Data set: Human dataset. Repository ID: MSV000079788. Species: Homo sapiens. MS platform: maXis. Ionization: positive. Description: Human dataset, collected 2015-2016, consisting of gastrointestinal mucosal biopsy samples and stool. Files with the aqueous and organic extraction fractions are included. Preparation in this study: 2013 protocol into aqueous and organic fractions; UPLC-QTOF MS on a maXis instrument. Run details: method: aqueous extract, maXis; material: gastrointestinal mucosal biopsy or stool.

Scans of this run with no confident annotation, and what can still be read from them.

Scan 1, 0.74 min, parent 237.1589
strong (>30%): 122.060 [C7H8NO+ loss of C6H13NO] 137.107 [C8H13N2+ loss of C5H8O2] 192.102 [C11H14NO2+ loss of C2H7N] 237.158 [C13H21N2O2+ (precursor)]
medium (5-30%): 101.061 108.045 [C6H6NO+ loss of C7H15NO] 120.081 [C8H10N+ loss of C5H11NO2] 122.082 130.066 138.056 [C7H8NO2+ loss of C6H13N] 144.045 146.060 150.056 [C8H8NO2+ loss of C5H13N] 152.080 164.071 [C9H10NO2+ loss of C4H11N] 192.068 193.103 235.141
Tentative composition C13H21N2O2+. (p = 0.61)

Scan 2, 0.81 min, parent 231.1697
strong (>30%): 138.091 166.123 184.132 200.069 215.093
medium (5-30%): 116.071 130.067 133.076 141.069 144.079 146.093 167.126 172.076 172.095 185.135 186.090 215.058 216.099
Small ions: 116.071 C5H10NO2+. Formula: undetermined. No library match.

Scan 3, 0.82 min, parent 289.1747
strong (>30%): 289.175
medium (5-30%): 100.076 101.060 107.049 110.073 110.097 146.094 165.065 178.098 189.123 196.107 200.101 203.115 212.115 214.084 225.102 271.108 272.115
Small ions: 110.097 C7H12N+, 101.060 C5H9O2+, 100.076 C5H10NO+. Ranked ion formulas (unconfirmed): C13H25N2O5+ (score 0.25, explains 73%). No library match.

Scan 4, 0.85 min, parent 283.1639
strong (>30%): 183.112 [C9H15N2O2+ loss of C5H8O2] 283.164 [C14H23N2O4+ (precursor)]
medium (5-30%): 101.060 [C5H9O2+ loss of C9H14N2O2] 135.093 136.077 137.110 138.055 [C7H8NO2+ loss of C7H15NO2] 138.093 160.076 165.055 [C9H9O3+ loss of C5H14N2O] 178.120 181.097 [C9H13N2O2+ loss of C5H10O2] 182.082 [C12H10N2+•] 193.169 [C12H21N2+ loss of C2H2O4] 195.110 197.092 [C9H13N2O3+ loss of C5H10O] 213.121 241.082
Ion C14H23N2O4+, likely [M+H]+ of C14H22N2O4; structure open. A better scan would help confirm this. (p = 0.74)

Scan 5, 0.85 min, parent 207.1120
strong (>30%): 118.066 [C8H8N+ loss of C3H7NO2] 143.072 [C10H9N+•] 144.044 [C9H6NO+ loss of C2H9NO] 144.080 [C10H10N+ loss of CH5NO2] 146.060 [C9H8NO+ loss of C2H7NO] 162.054 [C9H8NO2+ loss of C2H7N]
medium (5-30%): 115.056 116.052 117.059 119.070 132.080 [C9H10N+ loss of C2H5NO2] 134.061 [C8H8NO+ loss of C3H7NO] 142.065 [C10H8N+ loss of CH7NO2] 147.064 148.039 [C8H6NO2+ loss of C3H9N] 163.059 170.058 188.071
Ion C11H15N2O2+, likely [M+H]+ of C11H14N2O2; structure open. (p = 0.74)

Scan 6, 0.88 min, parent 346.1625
strong (>30%): 285.135 [C17H19NO3+•] 346.165 [C19H24NO5+ (precursor)]
medium (5-30%): 100.077 116.071 [C5H10NO2+] 129.067 136.076 [C8H10NO+] 167.081 168.081 [C12H10N+ loss of C7H14O5] 177.053 [C10H9O3+ loss of C9H15NO2] 183.111 185.082 186.092 [C12H12NO+ loss of C7H12O4] 187.095 189.087 246.111 [C14H16NO3+ loss of C5H8O2] 284.126 [C17H18NO3+ loss of C2H6O2] 286.139 344.184
Tentative composition C19H24NO5+. A better scan would help confirm this. (p = 0.84)

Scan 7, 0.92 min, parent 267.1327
strong (>30%): 105.069 [C8H9+ loss of C5H10N2O4] 120.081 [C8H10N+ loss of C5H9NO4] 123.093 [C7H11N2+ loss of C6H8O4] 125.071 [C6H9N2O+ loss of C7H10O3] 165.102 [C9H13N2O+ loss of C4H6O3] 167.082 [C8H11N2O2+ loss of C5H8O2] 209.053 220.094 265.151 267.135 [C13H19N2O4+ (precursor)]
medium (5-30%): 96.045 [C5H6NO+ loss of C8H13NO3] 136.090 148.073 149.058 160.077 166.085 [C9H12NO2+ loss of C4H7NO2] 209.128 [C11H17N2O2+ loss of C2H2O2] 223.142
Tentative composition C13H19N2O4+. (p = 0.59)

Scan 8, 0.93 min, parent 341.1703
strong (>30%): 223.107 [C11H15N2O3+ loss of C5H10O3] 226.106 [C11H16NO4+ loss of C5H9NO2] 241.117 [C11H17N2O4+ loss of C5H8O2] 341.172 [C16H25N2O6+ (precursor)]
medium (5-30%): 112.074 123.055 [C6H7N2O+] 126.058 150.090 [C9H12NO+ loss of C7H13NO5] 152.073 166.090 178.093 180.102 [C10H14NO2+ loss of C6H11NO4] 181.097 [C9H13N2O2+ loss of C7H12O4] 192.106 196.107 224.110 339.158 339.178
Ion C16H25N2O6+, likely [M+H]+ of C16H24N2O6; structure open. A better scan would help confirm this. (p = 0.80)

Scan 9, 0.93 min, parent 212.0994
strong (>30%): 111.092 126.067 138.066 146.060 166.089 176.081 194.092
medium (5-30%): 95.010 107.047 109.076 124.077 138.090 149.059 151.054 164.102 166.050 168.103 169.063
Small ions: 138.066 C6H8N3O+, 111.092 C6H11N2+. Formula: undetermined. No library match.

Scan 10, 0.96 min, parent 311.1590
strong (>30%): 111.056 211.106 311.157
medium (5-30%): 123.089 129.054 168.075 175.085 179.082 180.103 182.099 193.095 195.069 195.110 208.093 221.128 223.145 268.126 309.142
Small ions: 111.056 C5H7N2O+. Formula: undetermined. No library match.

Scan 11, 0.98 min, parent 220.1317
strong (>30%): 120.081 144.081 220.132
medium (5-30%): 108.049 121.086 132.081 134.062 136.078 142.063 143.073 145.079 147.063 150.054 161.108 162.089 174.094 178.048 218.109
Ion C13H18NO2+, likely [M+H]+ of C13H17NO2; structure open. Some main peaks are unassigned, so the spectrum may be mixed.

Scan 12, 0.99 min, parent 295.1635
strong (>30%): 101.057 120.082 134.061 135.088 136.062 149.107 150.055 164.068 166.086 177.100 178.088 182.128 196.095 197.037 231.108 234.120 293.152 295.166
Tentative composition C15H23N2O4+. A better scan would help confirm this.

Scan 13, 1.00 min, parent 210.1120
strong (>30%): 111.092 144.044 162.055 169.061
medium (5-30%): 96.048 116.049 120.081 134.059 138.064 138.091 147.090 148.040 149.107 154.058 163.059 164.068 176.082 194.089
Ion C11H16NO3+, likely [M+H]+ of C11H15NO3; structure open.

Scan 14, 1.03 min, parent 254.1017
strong (>30%): 94.030 112.039 [C5H6NO2+ loss of C7H10O3] 122.024 [C6H4NO2+ loss of C6H12O3] 136.075 [C8H10NO+ loss of C4H6O4] 140.034 [C6H6NO3+ loss of C6H10O2] 154.049 [C7H8NO3+ loss of C5H8O2]
medium (5-30%): 93.059 134.060 [C8H8NO+ loss of C4H8O4] 148.073 149.072 163.122 175.119 193.133 206.119 227.178 235.140 236.099 252.128
Ion C12H16NO5+, likely [M+H]+ of C12H15NO5; structure open. (p = 0.82).
Ranked candidates for C12H15NO5 [M+H]+: 5-(1-ethoxy-1-oxobutan-2-yl)oxypyridine-2-carboxylic acid, CCOC(=O)C(CC)Oc1ccc(C(=O)O)nc1: 0.14; CCOC(=O)C(C)Oc1cccnc1C(=O)OC: 0.04; other: 0.82

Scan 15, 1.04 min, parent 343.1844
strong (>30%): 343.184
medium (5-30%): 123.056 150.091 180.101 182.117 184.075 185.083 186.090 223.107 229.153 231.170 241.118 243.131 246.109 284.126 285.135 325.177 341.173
Formula: undetermined. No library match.

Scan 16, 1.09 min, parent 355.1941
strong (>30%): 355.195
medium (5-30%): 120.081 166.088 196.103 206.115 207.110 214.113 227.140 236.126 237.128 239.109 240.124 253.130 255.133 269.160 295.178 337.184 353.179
Losses from the precursor: H2O to 337.184. Small ions: 120.081 C8H10N+. Formula: undetermined. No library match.

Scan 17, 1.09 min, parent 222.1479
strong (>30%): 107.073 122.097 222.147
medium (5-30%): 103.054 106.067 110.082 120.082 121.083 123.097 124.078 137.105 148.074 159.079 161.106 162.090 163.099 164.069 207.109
Ion formula C13H20NO2+; adduct and structure open.

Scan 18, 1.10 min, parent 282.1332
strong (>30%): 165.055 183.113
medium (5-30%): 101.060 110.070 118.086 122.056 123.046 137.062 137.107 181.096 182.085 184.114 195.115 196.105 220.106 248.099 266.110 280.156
Ion formula C14H20NO5+; adduct and structure open.

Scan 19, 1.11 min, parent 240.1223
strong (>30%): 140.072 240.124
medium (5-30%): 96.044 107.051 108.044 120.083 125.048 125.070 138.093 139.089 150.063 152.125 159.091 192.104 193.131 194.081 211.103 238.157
Ion C12H18NO4+, likely [M+H]+ of C12H17NO4; structure open.

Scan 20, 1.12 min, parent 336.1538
strong (>30%): 180.100 210.110 216.111 246.122 [C13H16N3O2+ loss of C3H6O3] 258.121 [C11H18N2O5+•] 276.133 [C14H18N3O3+ loss of C2H4O2] 300.134 [C16H18N3O3+ loss of 2 H2O] 336.152 [C16H22N3O5+ (precursor)]
medium (5-30%): 136.075 [C8H10NO+] 160.086 [C9H10N3+ loss of C7H12O5] 174.091 [C11H12NO+ loss of C5H10N2O4] 175.083 219.112 [C12H15N2O2+ loss of C4H7NO3] 227.114 [C11H17NO4+•] 230.124 272.138 [C15H18N3O2+ loss of CH2O2 + H2O] 290.150 [C15H20N3O3+ loss of CH2O2] 334.126
Ion C16H22N3O5+, likely [M+H]+ of C16H21N3O5; structure open. (p = 0.83)

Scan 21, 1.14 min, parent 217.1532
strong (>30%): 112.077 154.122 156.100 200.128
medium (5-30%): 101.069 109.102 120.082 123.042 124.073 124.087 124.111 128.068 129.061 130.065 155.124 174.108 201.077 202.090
Tentative composition C10H21N2O3+.

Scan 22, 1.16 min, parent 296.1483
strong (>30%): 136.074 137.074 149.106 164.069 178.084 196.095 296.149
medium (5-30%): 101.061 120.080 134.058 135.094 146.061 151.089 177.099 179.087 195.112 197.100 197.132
Tentative composition C15H22NO5+. A better scan would help confirm this.

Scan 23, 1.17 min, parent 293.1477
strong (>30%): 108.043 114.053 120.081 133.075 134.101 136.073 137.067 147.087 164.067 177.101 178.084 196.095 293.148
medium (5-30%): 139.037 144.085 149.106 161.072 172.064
Tentative composition C15H21N2O4+. A better scan would help confirm this.

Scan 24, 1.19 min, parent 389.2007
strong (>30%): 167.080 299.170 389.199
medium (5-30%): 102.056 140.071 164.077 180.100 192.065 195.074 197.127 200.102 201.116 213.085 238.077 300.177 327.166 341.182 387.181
Small ions: 140.071 C7H10NO2+, 102.056 C4H8NO2+. Formula: undetermined. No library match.

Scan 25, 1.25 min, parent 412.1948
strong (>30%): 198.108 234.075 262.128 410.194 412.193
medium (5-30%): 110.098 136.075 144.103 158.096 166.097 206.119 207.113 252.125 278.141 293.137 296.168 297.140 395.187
Small ions: 166.097 C8H12N3O+, 158.096 C11H12N+, 144.103 C7H14NO2+. Formula: undetermined. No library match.
